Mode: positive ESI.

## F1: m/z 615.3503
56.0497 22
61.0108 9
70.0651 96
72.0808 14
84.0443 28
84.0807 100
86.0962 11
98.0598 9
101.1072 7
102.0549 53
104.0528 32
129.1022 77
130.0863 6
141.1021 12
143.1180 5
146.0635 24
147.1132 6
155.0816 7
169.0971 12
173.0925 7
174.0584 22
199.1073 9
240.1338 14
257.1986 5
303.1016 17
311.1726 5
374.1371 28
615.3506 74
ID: By mass alone: 169.0971 C8H13N2O2+, 155.0816 C7H11N2O2+, 147.1132 C6H15N2O2+, 143.1180 C7H15N2O+, 141.1021 C7H13N2O+, 130.0863 C6H12NO2+, 129.1022 C6H13N2O+, 102.0549 C4H8NO2+, 101.1072 C5H13N2+, 98.0598 C5H8NO+, 86.0962 C5H12N+, 84.0807 C5H10N+, 84.0443 C4H6NO+, 72.0808 C4H10N+, 70.0651 C4H8N+, 56.0497 C3H6N+. Commonly read as 84.0807 (lysine or pipecolate immonium), 84.0443 (glutamate or glutamine fragment), 70.0651 (proline immonium), though other structures fit. No formula scored well. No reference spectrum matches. It comes off at 3.1 min.

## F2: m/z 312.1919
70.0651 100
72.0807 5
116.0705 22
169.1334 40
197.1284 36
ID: Tentatively Pro-Val-Pro, CC(C)C(NC(=O)C1CCCN1)C(=O)N1CCCC1C(=O)O or a related isomer (C15H25N3O4, [M+H]+). Likely class: Carboxylic acids and derivatives. It comes off at 3.1 min.
Possible structures for C15H25N3O4 [M+H]+ (probability): Pro-Val-Pro, CC(C)C(NC(=O)C1CCCN1)C(=O)N1CCCC1C(=O)O 0.64 | Val-pro-pro, CC(C)C(N)C(=O)N1CCCC1C(=O)N1CCCC1C(=O)O 0.06 | none of these 0.30
Peak assignments: m/z 70.0651 C4H8N+ | m/z 72.0807 C4H10N+ | m/z 116.0705 C5H10NO2+ | m/z 169.1334 C9H17N2O+ | m/z 197.1284 C10H17N2O2+

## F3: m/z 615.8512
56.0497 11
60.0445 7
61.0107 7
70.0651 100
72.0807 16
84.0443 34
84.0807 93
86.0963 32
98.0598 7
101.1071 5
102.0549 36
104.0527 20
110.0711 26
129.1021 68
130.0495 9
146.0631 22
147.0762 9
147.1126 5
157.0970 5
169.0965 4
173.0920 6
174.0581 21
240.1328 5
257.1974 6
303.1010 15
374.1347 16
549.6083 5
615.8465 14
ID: By mass alone: 173.0920 C7H13N2O3+, 157.0970 C7H13N2O2+, 147.1126 C6H15N2O2+, 147.0762 C5H11N2O3+, 130.0495 C5H8NO3+, 129.1021 C6H13N2O+, 110.0711 C5H8N3+, 102.0549 C4H8NO2+, 98.0598 C5H8NO+, 86.0963 C5H12N+, 84.0807 C5H10N+, 84.0443 C4H6NO+, 72.0807 C4H10N+, 70.0651 C4H8N+, 60.0445 C2H6NO+, 56.0497 C3H6N+. Commonly read as 110.0711 (histidine immonium), 86.0963 (leucine or isoleucine immonium), 84.0807 (lysine or pipecolate immonium), though other structures fit. No formula scored well. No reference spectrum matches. It comes off at 3.1 min.

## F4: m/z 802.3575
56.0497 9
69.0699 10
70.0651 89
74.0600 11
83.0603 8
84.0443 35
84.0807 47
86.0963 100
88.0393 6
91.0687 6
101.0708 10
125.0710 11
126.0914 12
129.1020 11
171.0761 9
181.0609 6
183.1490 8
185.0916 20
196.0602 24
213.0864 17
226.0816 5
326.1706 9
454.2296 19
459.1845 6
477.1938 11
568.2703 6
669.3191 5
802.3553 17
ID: Tentative composition C32H52N9O15+. Likely class: Polypeptides. It comes off at 3.2 min.
Possible structures for C32H51N9O15 [M+H]+ (probability): CCC(C)C(NC(=O)C1CCCN1C(=O)C(N)CC(=O)O)C(=O)NC(CCC(N)=O)C(=O)NC(CC(N)=O)C(=O)NC(C(=O)NC(CC(=O)O)C(=O)O)C(C)O (in silico) 0.12 | none of these 0.88
Peak assignments: m/z 56.0497 C3H6N+ | m/z 69.0699 C5H9+ | m/z 70.0651 C4H8N+ | m/z 74.0600 C3H8NO+ | m/z 83.0603 C4H7N2+ | m/z 84.0443 C4H6NO+ | m/z 84.0807 C5H10N+ | m/z 86.0963 C5H12N+ | m/z 88.0393 C3H6NO2+ | m/z 101.0708 C4H9N2O+ | m/z 125.0710 C6H9N2O+ | m/z 126.0914 C7H12NO+ | m/z 129.1020 C6H13N2O+ | m/z 171.0761 C7H11N2O3+ | m/z 181.0609 C8H9N2O3+ | m/z 183.1490 C10H19N2O+ | m/z 185.0916 C8H13N2O3+ | m/z 196.0602 C9H10NO4+ | m/z 213.0864 C9H13N2O4+ | m/z 226.0816 C9H12N3O4+ | m/z 326.1706 C15H24N3O5+ | m/z 802.3553 precursor

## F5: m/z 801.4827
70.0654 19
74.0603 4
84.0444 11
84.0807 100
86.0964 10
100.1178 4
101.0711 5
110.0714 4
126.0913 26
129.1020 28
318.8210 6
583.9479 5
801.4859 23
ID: By mass alone: 129.1020 C6H13N2O+, 126.0913 C7H12NO+, 101.0711 C4H9N2O+, 86.0964 C5H12N+, 84.0807 C5H10N+, 84.0444 C4H6NO+, 70.0654 C4H8N+. Commonly read as 84.0807 (lysine or pipecolate immonium), 70.0654 (proline immonium), though other structures fit. No formula scored well. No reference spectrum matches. It comes off at 3.2 min.

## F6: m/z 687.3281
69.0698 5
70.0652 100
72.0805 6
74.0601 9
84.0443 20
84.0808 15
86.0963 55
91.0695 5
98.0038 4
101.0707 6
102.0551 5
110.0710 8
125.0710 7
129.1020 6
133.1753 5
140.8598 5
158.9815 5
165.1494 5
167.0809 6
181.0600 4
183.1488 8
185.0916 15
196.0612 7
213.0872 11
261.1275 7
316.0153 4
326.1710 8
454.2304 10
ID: Likely formula C28H46N8O12 ([M+H]+, ion C28H47N8O12+). Likely class: Polypeptides. It comes off at 3.2 min.
Peak assignments: m/z 69.0698 C5H9+ | m/z 70.0652 C4H8N+ | m/z 72.0805 C4H10N+ | m/z 74.0601 C3H8NO+ | m/z 84.0443 C4H6NO+ | m/z 84.0808 C5H10N+ | m/z 86.0963 C5H12N+ | m/z 101.0707 C4H9N2O+ | m/z 102.0551 C4H8NO2+ | m/z 110.0710 C5H8N3+ | m/z 125.0710 C6H9N2O+ | m/z 129.1020 C6H13N2O+ | m/z 167.0809 C8H11N2O2+ | m/z 181.0600 C8H9N2O3+ | m/z 183.1488 C10H19N2O+ | m/z 185.0916 C8H13N2O3+ | m/z 261.1275 C19H17O+ | m/z 454.2304 C20H32N5O7+

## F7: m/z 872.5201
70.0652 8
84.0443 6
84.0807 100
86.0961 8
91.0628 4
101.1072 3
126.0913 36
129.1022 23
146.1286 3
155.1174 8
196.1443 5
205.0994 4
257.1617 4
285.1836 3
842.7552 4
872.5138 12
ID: Tentative composition C38H70N11O12+. Another ion of the same compound would help confirm this. It comes off at 3.2 min.
Peak assignments: m/z 70.0652 C4H8N+ | m/z 84.0443 C4H6NO+ | m/z 84.0807 C5H10N+ | m/z 86.0961 C5H12N+ | m/z 126.0913 C7H12NO+ | m/z 129.1022 C6H13N2O+ | m/z 155.1174 C8H15N2O+ | m/z 196.1443 C10H18N3O+ | m/z 872.5138 precursor

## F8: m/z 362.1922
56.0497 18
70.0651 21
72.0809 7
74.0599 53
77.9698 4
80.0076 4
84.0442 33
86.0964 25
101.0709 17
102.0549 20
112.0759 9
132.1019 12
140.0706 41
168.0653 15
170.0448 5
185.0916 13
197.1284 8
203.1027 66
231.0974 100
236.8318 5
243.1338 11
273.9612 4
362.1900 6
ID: Tentatively Thr-Glu-Ile, CCC(C)C(NC(=O)C(CCC(=O)O)NC(=O)C(N)C(C)O)C(=O)O or a related isomer (C15H27N3O7, [M+H]+). Likely class: Polypeptides. It comes off at 3.3 min.
Possible structures for C15H27N3O7 [M+H]+ (probability): Thr-Glu-Leu, CC(C)CC(NC(=O)C(CCC(=O)O)NC(=O)C(N)C(C)O)C(=O)O 0.25 | Thr-Glu-Ile, CCC(C)C(NC(=O)C(CCC(=O)O)NC(=O)C(N)C(C)O)C(=O)O 0.09 | none of these 0.66
Peak assignments: m/z 56.0497 C3H6N+ | m/z 70.0651 C4H8N+ | m/z 72.0809 C4H10N+ | m/z 74.0599 C3H8NO+ | m/z 84.0442 C4H6NO+ | m/z 86.0964 C5H12N+ | m/z 101.0709 C4H9N2O+ | m/z 102.0549 C4H8NO2+ | m/z 112.0759 C6H10NO+ | m/z 132.1019 C6H14NO2+ | m/z 140.0706 C7H10NO2+ | m/z 168.0653 C8H10NO3+ | m/z 170.0448 C7H8NO4+ | m/z 185.0916 C8H13N2O3+ | m/z 197.1284 C10H17N2O2+ | m/z 203.1027 C8H15N2O4+ | m/z 231.0974 C9H15N2O5+ | m/z 243.1338 C11H19N2O4+ | m/z 362.1900 precursor

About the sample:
Organism: Mus musculus
Instrument: Q Exactive
This injection: extract: 70% methanol; genotype: wild type; material: jejunum
Project: BAAT knockout mouse metabolome
Tags: Mouse, bile acid, BAAT
Accession: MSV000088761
